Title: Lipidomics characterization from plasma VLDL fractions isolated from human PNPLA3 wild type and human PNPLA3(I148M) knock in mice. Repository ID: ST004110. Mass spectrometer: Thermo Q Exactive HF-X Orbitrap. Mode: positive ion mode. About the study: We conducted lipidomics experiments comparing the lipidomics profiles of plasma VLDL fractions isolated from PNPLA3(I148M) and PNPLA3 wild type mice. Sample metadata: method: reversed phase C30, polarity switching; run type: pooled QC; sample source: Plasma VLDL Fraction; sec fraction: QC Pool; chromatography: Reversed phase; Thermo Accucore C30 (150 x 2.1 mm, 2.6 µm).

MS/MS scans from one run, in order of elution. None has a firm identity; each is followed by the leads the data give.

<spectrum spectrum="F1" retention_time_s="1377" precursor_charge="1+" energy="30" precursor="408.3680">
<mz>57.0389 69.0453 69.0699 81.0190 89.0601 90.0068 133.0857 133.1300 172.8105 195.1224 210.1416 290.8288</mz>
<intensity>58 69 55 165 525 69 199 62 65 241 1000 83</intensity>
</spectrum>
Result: Ion formula probably C22H50NO5+. The call may need more than this one scan. (p = 0.74).
Possible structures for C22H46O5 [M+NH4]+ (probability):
- 2-[2-[2-(2-tetradecoxyethoxy)ethoxy]ethoxy]ethanol, CCCCCCCCCCCCCCOCCOCCOCCOCCO 0.19
- something else 0.81
Annotated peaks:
- 69.0699: C5H9+
- 81.0190: CH5O4+
- 195.1224: C8H19O5+

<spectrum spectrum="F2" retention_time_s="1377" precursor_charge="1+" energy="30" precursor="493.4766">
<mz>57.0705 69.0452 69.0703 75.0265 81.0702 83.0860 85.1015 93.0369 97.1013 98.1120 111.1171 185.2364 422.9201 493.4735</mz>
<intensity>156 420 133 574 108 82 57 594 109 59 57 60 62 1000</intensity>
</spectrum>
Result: By mass alone: 111.1171 C8H15+, 97.1013 C7H13+, 85.1015 C6H13+, 83.0860 C6H11+, 81.0702 C6H9+, 69.0703 C5H9+, 69.0452 C3H5N2+.

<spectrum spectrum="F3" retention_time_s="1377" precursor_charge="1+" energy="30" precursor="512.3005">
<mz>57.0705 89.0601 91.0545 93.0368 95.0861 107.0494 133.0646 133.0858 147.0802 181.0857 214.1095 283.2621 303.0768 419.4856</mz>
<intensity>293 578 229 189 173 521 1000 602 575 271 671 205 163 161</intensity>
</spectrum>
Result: By mass alone: 147.0802 C10H11O+, 133.0858 C6H13O3+, 133.0646 C9H9O+, 107.0494 C7H7O+, 95.0861 C7H11+, 91.0545 C7H7+, 89.0601 C4H9O2+. The spectrum may be mixed.
